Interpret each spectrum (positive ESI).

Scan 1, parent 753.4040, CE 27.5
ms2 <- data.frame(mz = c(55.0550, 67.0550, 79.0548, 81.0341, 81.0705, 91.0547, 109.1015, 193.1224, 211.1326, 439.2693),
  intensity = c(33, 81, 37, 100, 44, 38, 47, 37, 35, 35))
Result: Low-mass fragments fit 109.1015 C8H13+, 91.0547 C7H7+, 81.0341 C5H5O+, 79.0548 C6H7+. No formula scored well. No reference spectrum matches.

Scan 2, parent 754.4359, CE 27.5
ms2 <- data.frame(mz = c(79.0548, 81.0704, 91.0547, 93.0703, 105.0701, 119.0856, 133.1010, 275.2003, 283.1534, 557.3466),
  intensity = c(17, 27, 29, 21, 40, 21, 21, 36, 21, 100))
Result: Ion C39H64NO13+, likely [M+NH4]+ of C39H60O13; structure open.
Fragment ions: 557.3466 = C33H49O7+ | 283.1534 = C15H23O5+ | 275.2003 = C18H27O2+ | 133.1010 = C10H13+ | 119.0856 = C9H11+ | 105.0701 = C8H9+ | 93.0703 = C7H9+ | 91.0547 = C7H7+ | 81.0704 = C6H9+ | 79.0548 = C6H7+

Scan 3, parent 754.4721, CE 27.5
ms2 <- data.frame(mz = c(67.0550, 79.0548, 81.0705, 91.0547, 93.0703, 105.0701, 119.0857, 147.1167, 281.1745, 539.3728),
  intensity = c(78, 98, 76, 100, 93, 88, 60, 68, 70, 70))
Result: Low-mass fragments fit 147.1167 C11H15+, 119.0857 C9H11+, 105.0701 C8H9+, 93.0703 C7H9+, 91.0547 C7H7+. No formula scored well. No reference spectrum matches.

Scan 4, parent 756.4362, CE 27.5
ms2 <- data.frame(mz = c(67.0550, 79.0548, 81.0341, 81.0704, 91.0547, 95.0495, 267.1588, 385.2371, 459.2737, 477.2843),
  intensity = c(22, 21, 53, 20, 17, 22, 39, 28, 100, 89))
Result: Low-mass fragments fit 95.0495 C6H7O+, 91.0547 C7H7+, 81.0704 C6H9+, 81.0341 C5H5O+, 79.0548 C6H7+. No formula scored well. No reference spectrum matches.

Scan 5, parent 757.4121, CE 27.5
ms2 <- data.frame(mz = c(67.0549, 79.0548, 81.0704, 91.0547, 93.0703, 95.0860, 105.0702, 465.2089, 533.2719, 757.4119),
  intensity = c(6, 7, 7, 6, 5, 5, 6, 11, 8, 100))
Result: Low-mass fragments fit 105.0702 C8H9+, 95.0860 C7H11+, 93.0703 C7H9+, 91.0547 C7H7+, 81.0704 C6H9+, 79.0548 C6H7+. Ranked ion formulas (unconfirmed): C40H62NaO12+ (score 0.15, explains 74%). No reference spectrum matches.

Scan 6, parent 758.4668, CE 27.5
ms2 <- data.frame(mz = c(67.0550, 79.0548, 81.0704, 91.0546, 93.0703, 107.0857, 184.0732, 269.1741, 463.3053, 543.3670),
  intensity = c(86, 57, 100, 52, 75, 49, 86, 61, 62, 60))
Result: Low-mass fragments fit 107.0857 C8H11+, 93.0703 C7H9+, 91.0546 C7H7+, 81.0704 C6H9+, 79.0548 C6H7+. No formula scored well. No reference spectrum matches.

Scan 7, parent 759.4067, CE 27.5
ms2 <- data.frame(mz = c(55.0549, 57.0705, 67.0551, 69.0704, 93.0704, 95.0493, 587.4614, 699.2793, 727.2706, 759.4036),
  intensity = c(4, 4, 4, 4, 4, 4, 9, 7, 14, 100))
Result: Low-mass fragments fit 95.0493 C6H7O+, 93.0704 C7H9+, 69.0704 C5H9+. No formula scored well. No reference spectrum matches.

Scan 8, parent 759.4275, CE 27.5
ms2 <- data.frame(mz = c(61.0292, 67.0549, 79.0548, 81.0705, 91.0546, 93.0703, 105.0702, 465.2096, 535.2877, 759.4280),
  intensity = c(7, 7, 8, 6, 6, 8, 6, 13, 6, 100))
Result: Ion C40H64NaO12+, likely [M+Na]+ of C40H64O12; structure open.
Fragment ions: 759.4280 = C40H64NaO12+ precursor | 535.2877 = C27H44NaO9+ | 465.2096 = C22H34NaO9+ | 105.0702 = C8H9+ | 93.0703 = C7H9+ | 91.0546 = C7H7+ | 81.0705 = C6H9+ | 79.0548 = C6H7+ | 67.0549 = C5H7+ | 61.0292 = C2H5O2+

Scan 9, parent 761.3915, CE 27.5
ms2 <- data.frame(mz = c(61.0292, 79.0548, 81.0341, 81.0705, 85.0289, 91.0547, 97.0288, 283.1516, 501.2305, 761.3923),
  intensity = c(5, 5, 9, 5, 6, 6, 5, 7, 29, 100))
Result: Ion C35H62NaO16+, likely [M+Na]+ of C35H62O16; structure open.
Fragment ions: 761.3923 = C35H62NaO16+ precursor | 501.2305 = C22H38NaO11+ | 283.1516 = C13H24NaO5+ | 97.0288 = C5H5O2+ | 91.0547 = C7H7+ | 85.0289 = C4H5O2+ | 81.0705 = C6H9+ | 81.0341 = C5H5O+ | 79.0548 = C6H7+ | 61.0292 = C2H5O2+

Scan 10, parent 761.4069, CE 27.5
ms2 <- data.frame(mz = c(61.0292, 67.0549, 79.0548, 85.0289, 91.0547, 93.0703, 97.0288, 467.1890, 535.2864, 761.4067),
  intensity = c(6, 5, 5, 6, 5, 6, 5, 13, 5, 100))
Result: Low-mass fragments fit 97.0288 C5H5O2+, 93.0703 C7H9+, 91.0547 C7H7+, 85.0289 C4H5O2+, 79.0548 C6H7+. No formula scored well. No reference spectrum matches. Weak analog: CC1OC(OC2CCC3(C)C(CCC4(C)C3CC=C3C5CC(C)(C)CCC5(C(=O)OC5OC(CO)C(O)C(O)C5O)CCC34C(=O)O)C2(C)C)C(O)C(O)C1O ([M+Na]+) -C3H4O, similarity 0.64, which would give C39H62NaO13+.

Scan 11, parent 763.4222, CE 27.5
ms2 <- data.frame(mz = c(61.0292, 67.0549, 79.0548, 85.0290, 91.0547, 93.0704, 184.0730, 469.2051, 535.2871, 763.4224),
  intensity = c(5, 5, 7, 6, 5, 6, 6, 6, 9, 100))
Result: Low-mass fragments fit 93.0704 C7H9+, 91.0547 C7H7+, 79.0548 C6H7+. No formula scored well. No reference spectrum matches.

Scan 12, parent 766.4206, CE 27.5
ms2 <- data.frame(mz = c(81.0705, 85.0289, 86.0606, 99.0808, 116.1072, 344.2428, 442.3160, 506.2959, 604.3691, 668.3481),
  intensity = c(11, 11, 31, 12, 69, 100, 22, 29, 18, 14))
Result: Neutral losses: C6H10O5 to 604.3691, C12H20O10 to 442.3160. Low-mass fragments fit 116.1072 C6H14NO+, 99.0808 C6H11O+, 86.0606 C4H8NO+, 85.0289 C4H5O2+. No formula scored well. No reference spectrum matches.

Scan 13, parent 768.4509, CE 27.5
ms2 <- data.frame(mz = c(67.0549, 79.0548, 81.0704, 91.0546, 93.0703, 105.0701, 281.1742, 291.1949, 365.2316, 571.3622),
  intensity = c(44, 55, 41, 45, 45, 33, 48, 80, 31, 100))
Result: Ion C40H66NO13+, likely [M+NH4]+ of C40H62O13; structure open.
Fragment ions: 571.3622 = C34H51O7+ | 365.2316 = C21H33O5+ | 291.1949 = C18H27O3+ | 281.1742 = C16H25O4+ | 105.0701 = C8H9+ | 93.0703 = C7H9+ | 91.0546 = C7H7+ | 81.0704 = C6H9+ | 79.0548 = C6H7+ | 67.0549 = C5H7+

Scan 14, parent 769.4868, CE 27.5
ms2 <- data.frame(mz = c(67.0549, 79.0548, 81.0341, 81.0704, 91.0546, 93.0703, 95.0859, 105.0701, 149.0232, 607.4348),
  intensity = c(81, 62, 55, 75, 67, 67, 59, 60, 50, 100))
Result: Neutral losses: C6H10O5 to 607.4348. Low-mass fragments fit 105.0701 C8H9+, 95.0859 C7H11+, 93.0703 C7H9+, 91.0546 C7H7+, 81.0704 C6H9+, 81.0341 C5H5O+, 79.0548 C6H7+. No formula scored well. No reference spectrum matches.

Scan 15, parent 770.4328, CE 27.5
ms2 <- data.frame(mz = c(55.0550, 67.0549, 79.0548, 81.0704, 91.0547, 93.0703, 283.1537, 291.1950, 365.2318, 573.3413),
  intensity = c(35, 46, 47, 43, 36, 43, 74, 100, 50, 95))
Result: Ion C39H64NO14+, likely [M+NH4]+ of C39H60O14; structure open.
Fragment ions: 573.3413 = C33H49O8+ | 365.2318 = C21H33O5+ | 291.1950 = C18H27O3+ | 283.1537 = C15H23O5+ | 93.0703 = C7H9+ | 91.0547 = C7H7+ | 81.0704 = C6H9+ | 79.0548 = C6H7+ | 67.0549 = C5H7+ | 55.0550 = C4H7+

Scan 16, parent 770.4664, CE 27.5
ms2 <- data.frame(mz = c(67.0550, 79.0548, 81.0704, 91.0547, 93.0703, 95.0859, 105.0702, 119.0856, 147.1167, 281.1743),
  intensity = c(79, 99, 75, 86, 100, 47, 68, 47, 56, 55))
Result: Low-mass fragments fit 147.1167 C11H15+, 119.0856 C9H11+, 105.0702 C8H9+, 95.0859 C7H11+, 93.0703 C7H9+, 91.0547 C7H7+, 81.0704 C6H9+. No formula scored well. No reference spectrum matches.

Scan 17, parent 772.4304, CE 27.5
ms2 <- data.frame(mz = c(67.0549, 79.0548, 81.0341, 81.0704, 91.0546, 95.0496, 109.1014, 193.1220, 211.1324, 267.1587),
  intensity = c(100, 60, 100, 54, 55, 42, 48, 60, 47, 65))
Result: Low-mass fragments fit 109.1014 C8H13+, 95.0496 C6H7O+, 91.0546 C7H7+, 81.0704 C6H9+, 81.0341 C5H5O+, 79.0548 C6H7+. No formula scored well. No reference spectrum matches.

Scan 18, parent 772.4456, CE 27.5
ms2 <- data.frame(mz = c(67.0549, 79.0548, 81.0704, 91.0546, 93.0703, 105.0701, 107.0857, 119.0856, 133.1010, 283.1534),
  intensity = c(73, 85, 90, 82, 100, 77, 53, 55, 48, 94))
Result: Ion C39H66NO14+, likely [M+NH4]+ of C39H62O14; structure open.
Fragment ions: 283.1534 = C15H23O5+ | 133.1010 = C10H13+ | 119.0856 = C9H11+ | 107.0857 = C8H11+ | 105.0701 = C8H9+ | 93.0703 = C7H9+ | 91.0546 = C7H7+ | 81.0704 = C6H9+ | 79.0548 = C6H7+ | 67.0549 = C5H7+

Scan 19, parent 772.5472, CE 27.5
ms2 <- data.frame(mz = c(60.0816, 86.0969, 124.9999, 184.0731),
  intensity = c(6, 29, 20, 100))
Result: Probably PC 34:3;O, C42H78NO9P, as [M+H]+.
Fragment ions: 184.0731 = C5H15NO4P+ | 124.9999 = C2H6O4P+ | 86.0969 = C5H12N+ | 60.0816 = C3H10N+

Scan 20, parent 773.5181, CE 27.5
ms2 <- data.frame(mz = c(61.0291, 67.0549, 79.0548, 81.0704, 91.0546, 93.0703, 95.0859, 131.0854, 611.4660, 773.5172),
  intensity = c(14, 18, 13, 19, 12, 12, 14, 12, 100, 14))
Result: Neutral losses: C6H10O5 to 611.4660. Low-mass fragments fit 131.0854 C10H11+, 95.0859 C7H11+, 93.0703 C7H9+, 91.0546 C7H7+, 81.0704 C6H9+, 79.0548 C6H7+. No formula scored well. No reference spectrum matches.

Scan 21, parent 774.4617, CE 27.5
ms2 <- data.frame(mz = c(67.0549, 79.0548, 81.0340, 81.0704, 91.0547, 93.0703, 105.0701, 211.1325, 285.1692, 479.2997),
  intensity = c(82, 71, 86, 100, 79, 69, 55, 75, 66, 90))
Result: Ion C39H68NO14+, likely [M+NH4]+ of C39H64O14; structure open.
Fragment ions: 479.2997 = C27H43O7+ | 285.1692 = C15H25O5+ | 211.1325 = C12H19O3+ | 105.0701 = C8H9+ | 93.0703 = C7H9+ | 91.0547 = C7H7+ | 81.0704 = C6H9+ | 81.0340 = C5H5O+ | 79.0548 = C6H7+ | 67.0549 = C5H7+

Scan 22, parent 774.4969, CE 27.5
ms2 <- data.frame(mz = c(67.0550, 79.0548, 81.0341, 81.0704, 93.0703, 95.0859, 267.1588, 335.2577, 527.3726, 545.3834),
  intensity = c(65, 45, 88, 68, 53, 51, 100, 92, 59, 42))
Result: Low-mass fragments fit 95.0859 C7H11+, 93.0703 C7H9+, 81.0704 C6H9+, 81.0341 C5H5O+. No formula scored well. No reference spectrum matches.

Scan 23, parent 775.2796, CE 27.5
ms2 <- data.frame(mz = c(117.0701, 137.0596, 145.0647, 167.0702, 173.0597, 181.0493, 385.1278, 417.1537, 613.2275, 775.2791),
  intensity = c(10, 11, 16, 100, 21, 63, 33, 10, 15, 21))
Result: Ion C38H47O17+, likely [M+H]+ of C38H46O17; structure open. Likely class: Lignan glycosides.
Fragment ions: 775.2791 = C38H47O17+ precursor | 613.2275 = C32H37O12+ | 417.1537 = C22H25O8+ | 385.1278 = C21H21O7+ | 181.0493 = C9H9O4+ | 173.0597 = C11H9O2+ | 167.0702 = C9H11O3+ | 145.0647 = C10H9O+ | 137.0596 = C8H9O2+ | 117.0701 = C9H9+

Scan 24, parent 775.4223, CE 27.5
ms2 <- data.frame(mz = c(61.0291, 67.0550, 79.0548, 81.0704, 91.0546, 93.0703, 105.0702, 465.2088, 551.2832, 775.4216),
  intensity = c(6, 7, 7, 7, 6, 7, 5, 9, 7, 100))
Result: Low-mass fragments fit 105.0702 C8H9+, 93.0703 C7H9+, 91.0546 C7H7+, 81.0704 C6H9+, 79.0548 C6H7+. No formula scored well. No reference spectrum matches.

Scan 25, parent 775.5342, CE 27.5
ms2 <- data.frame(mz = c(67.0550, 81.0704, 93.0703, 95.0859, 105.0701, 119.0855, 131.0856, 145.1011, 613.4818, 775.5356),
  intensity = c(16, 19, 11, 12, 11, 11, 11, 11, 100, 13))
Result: Neutral losses: C6H10O5 to 613.4818. Low-mass fragments fit 145.1011 C11H13+, 131.0856 C10H11+, 119.0855 C9H11+, 105.0701 C8H9+, 95.0859 C7H11+, 93.0703 C7H9+, 81.0704 C6H9+. No formula scored well. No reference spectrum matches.

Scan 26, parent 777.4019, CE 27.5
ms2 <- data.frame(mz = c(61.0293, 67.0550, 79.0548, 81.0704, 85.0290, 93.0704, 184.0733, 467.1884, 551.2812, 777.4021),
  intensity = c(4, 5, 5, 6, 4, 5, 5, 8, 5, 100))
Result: Low-mass fragments fit 93.0704 C7H9+, 81.0704 C6H9+. No formula scored well. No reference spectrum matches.

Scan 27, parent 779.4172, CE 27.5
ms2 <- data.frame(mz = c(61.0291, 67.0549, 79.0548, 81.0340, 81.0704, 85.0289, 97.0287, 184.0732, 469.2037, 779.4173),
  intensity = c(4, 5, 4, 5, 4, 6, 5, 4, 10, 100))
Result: Low-mass fragments fit 97.0287 C5H5O2+, 85.0289 C4H5O2+, 81.0704 C6H9+, 81.0340 C5H5O+, 79.0548 C6H7+. No formula scored well. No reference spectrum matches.

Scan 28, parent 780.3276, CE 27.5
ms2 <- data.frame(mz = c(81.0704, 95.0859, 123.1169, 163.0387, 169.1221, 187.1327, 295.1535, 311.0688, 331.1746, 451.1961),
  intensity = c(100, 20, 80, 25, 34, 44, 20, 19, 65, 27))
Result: Tentative composition C34H54NO19+.
Fragment ions: 451.1961 = C23H31O9+ | 331.1746 = C16H27O7+ | 295.1535 = C16H23O5+ | 187.1327 = C10H19O3+ | 169.1221 = C10H17O2+ | 163.0387 = C9H7O3+ | 123.1169 = C9H15+ | 95.0859 = C7H11+ | 81.0704 = C6H9+

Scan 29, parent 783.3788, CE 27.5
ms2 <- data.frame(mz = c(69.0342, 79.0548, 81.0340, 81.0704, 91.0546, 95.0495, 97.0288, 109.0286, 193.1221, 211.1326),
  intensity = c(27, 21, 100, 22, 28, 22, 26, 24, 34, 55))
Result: Low-mass fragments fit 109.0286 C6H5O2+, 97.0288 C5H5O2+, 95.0495 C6H7O+, 91.0546 C7H7+, 81.0704 C6H9+, 81.0340 C5H5O+, 79.0548 C6H7+. No formula scored well. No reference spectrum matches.

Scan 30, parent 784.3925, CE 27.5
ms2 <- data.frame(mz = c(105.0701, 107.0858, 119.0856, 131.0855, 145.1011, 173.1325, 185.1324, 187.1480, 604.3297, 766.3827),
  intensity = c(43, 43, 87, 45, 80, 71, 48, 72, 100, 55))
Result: Tentative composition C39H62NO13S+.
Fragment ions: 766.3827 = C39H60NO12S+ | 604.3297 = C33H50NO7S+ | 187.1480 = C14H19+ | 185.1324 = C14H17+ | 173.1325 = C13H17+ | 145.1011 = C11H13+ | 131.0855 = C10H11+ | 119.0856 = C9H11+ | 107.0858 = C8H11+ | 105.0701 = C8H9+

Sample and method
Species named by the depositors: Catalpa ovata
MS platform: Q Exactive
Project: Reference metabolome of Catalpa ovata, several tissues, redundant spectra removed
